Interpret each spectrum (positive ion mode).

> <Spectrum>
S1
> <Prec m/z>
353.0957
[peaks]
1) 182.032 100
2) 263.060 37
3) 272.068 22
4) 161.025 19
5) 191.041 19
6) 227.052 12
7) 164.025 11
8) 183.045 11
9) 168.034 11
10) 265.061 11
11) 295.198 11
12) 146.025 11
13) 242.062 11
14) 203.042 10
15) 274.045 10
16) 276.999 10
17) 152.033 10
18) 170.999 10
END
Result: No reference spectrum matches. Candidate ion formulas, none certain: C16H15F2N2O5+ 0.53. The first would be C16H14F2N2O5 as [M+H]+. If C16H15F2N2O5+: main product ions: 203.042 C11H5F2N2+, 191.041 C10H5F2N2+, 152.033 C7H6NO3+. Mass differences fit C6H10O5 to 191.041. Observed at 317 s.

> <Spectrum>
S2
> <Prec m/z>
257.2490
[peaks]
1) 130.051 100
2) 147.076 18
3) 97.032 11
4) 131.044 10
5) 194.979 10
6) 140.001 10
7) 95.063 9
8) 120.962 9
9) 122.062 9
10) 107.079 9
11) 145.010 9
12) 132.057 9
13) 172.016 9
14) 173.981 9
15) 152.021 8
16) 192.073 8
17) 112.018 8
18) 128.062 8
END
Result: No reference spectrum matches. Formula: undetermined. Observed at 380 s.

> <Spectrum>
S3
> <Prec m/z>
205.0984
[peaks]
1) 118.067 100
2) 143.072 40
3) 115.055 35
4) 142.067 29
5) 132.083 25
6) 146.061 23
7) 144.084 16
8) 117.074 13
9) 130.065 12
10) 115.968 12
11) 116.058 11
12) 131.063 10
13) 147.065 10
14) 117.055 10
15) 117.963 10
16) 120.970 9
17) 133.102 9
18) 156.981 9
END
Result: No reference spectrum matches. Formula: undetermined. Mass differences fit C2H5NO2 to 130.065. Observed at 620 s.

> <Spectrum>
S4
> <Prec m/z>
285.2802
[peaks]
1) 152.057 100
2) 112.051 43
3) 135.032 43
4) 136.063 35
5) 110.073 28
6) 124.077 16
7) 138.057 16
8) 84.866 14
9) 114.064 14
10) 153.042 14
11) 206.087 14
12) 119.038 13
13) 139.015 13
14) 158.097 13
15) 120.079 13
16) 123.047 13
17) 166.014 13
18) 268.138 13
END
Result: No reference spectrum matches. Formula: undetermined. Observed at 809 s.

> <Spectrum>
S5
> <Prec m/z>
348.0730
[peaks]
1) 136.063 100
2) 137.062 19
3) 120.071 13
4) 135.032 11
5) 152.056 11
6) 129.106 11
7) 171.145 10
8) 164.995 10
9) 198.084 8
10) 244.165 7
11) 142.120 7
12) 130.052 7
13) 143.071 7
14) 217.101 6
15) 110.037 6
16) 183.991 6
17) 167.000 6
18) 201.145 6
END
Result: Peaks explained: 183.991 C5H3N3O3P+, 143.071 C7H11O3+. Tentatively adenosine 5'-monophosphate, Nc1ncnc2c1ncn2C1OC(COP(=O)(O)O)C(O)C1O or a related isomer (C10H14N5O7P, [M+H]+). Observed at 810 s.
Ranked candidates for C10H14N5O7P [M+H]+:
7% 2'-Adenylic acid, Nc1ncnc2c1ncn2C1OC(CO)C(O)C1OP(=O)(O)O
5% adenosine 5'-monophosphate, Nc1ncnc2c1ncn2C1OC(COP(=O)(O)O)C(O)C1O
88% something else

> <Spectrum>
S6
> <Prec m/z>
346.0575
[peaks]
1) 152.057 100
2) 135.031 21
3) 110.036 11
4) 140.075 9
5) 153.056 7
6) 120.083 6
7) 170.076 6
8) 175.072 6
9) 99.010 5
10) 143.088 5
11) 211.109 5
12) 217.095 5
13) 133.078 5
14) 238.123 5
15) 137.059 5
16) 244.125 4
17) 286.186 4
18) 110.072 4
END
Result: Fragments: 217.095 C7H13N4O4+, 175.072 C6H11N2O4+, 133.078 C8H9N2+. Likely formula C10H12N5O7P ([M+H]+, ion C10H13N5O7P+). Likely class: Purine nucleotides. Observed at 820 s.

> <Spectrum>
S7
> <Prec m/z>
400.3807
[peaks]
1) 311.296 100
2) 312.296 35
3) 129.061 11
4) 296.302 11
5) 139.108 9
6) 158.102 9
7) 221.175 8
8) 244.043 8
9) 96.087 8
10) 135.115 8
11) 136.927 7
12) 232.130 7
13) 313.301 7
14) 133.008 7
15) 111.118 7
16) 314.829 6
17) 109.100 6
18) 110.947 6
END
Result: Main product ions: 311.296 C20H39O2+, 111.118 C8H15+, 109.100 C8H13+. Tentative composition C24H50NO3+. Observed at 1768 s.

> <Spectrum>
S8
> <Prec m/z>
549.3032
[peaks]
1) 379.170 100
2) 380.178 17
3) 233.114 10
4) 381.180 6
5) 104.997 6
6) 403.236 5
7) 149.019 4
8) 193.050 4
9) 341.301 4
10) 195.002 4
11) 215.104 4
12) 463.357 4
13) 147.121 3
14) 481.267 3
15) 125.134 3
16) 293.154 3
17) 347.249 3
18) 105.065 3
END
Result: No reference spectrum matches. Candidate ion formulas, none certain: C29H45N2O6S+ 0.15. Observed at 2205 s.

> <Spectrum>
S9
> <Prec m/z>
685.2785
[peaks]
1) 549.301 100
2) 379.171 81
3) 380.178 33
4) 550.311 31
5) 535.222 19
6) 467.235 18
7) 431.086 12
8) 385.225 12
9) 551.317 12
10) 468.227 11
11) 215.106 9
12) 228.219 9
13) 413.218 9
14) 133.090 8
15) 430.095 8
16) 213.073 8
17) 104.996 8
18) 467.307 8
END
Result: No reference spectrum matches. Formula: undetermined. Observed at 2210 s.

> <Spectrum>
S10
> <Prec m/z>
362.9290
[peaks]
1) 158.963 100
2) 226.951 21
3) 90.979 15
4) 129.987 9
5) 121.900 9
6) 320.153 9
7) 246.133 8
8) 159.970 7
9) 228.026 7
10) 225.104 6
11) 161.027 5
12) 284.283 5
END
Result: Reads as inorganic or metal-containing ion. Observed at 2514 s.

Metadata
Sample origin: Pseudomonas aeruginosa
Mass spectrometer: maXis
Preparation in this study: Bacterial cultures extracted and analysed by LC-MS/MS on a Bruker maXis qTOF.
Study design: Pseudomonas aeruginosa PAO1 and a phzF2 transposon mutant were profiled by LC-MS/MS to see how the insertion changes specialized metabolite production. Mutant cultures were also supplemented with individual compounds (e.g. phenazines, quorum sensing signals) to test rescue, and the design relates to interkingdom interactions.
This injection: genotype: phzF2 transposon insertion mutant; strain: PAO1 phzF2 transposon mutant
Data set: Paeruginosa PAO1 - PhzF2 metabolomics
